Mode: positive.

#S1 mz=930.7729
strong (>30%): 799.2466 930.7724 [precursor]
medium (5-30%): 601.5159 [C39H69O4+] 613.4813 [C39H65O5+] 615.4953 [C39H67O5+] 771.6116 [C48H83O7+] 799.6685 [C50H89NO6+•] 877.7211 895.7365 [C57H99O7+ (loss of H2O + NH3)]
weak (<5%): 184.0738 277.2156 489.3564 [C30H49O5+] 491.3708 603.5314 639.4894 763.2154 763.6125 764.1905 781.6272 795.6495
ID: The ion is C57H104NO8+. Class: Glycerolipids. Confidence 0.94. Eluted at 8.6 min.

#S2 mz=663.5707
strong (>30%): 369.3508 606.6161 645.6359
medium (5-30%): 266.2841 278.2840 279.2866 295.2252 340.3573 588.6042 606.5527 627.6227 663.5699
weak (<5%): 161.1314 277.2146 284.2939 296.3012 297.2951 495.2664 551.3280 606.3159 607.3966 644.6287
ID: Best ion formula, uncertain: C45H75O3+. Much of the strong signal is not assigned to this ion. Eluted at 8.6 min.

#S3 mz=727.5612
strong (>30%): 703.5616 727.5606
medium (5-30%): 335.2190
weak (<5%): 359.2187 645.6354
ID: Best ion formula, uncertain: C47H76NaO4+. Another ion of the same compound would help confirm this. Eluted at 8.6 min.

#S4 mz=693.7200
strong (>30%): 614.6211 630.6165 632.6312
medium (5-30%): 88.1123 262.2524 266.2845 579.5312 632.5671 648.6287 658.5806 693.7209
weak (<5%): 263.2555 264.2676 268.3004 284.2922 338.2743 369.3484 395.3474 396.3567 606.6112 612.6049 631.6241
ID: Reads as inorganic or metal-containing ion. Confidence 0.80. Eluted at 8.7 min.

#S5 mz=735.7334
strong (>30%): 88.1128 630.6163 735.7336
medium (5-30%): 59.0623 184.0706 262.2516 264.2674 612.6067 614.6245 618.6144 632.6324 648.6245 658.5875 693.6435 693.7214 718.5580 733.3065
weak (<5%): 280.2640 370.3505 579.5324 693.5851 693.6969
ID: Losses from the precursor: C2H2O to 693.7214. By mass alone: 88.1128 C5H14N+. Eluted at 8.7 min.

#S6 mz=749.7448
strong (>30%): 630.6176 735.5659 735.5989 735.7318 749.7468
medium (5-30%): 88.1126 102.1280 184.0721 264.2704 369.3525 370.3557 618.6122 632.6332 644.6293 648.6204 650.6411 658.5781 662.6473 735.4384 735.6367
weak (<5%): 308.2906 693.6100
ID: By mass alone: 102.1280 C6H16N+, 88.1126 C5H14N+. Eluted at 8.7 min.

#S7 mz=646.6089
strong (>30%): 264.2683 618.6155 [C39H81NNaO2+ (loss of CO)] 646.6106 [precursor]
medium (5-30%): 250.2524 252.2689 [C17H34N+] 282.2794 [C18H36NO+] 600.6082 [C39H79NNaO+ (loss of CH2O2)] 636.6273
weak (<5%): 354.3744 588.6044
ID: Tentatively the lipid Cer 40:0;O2 (C40H81NO3, [M+Na]+). Another ion of the same compound would help confirm this. Confidence 0.55. Eluted at 8.7 min.

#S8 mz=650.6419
strong (>30%): 632.6306 [C42H82NO2+ (loss of H2O)] 646.6061 650.6427 [precursor]
medium (5-30%): 264.2691 [C18H34N+] 284.2944 [C18H38NO+] 618.6182 [C41H80NO2+ (loss of CH4O)] 646.4432
weak (<5%): 262.2547 263.2559 265.2705 266.2826 [C18H36N+] 268.3004 282.2803 302.3050 563.4103 600.6079 [C41H78NO+ (loss of CH6O2)] 614.6214 [C42H80NO+ (loss of 2 H2O)] 636.6268
ID: Likely formula C42H83NO3 ([M+H]+, ion C42H84NO3+). Class: Sphingolipids. This scan alone may not settle the call. Confidence 0.91. Eluted at 8.7 min.

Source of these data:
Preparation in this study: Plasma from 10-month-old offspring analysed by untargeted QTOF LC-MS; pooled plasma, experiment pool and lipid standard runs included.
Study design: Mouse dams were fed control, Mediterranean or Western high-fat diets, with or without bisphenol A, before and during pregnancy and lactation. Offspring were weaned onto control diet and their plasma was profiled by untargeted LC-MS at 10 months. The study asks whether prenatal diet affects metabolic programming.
Sample metadata: run type: pooled QC
Title: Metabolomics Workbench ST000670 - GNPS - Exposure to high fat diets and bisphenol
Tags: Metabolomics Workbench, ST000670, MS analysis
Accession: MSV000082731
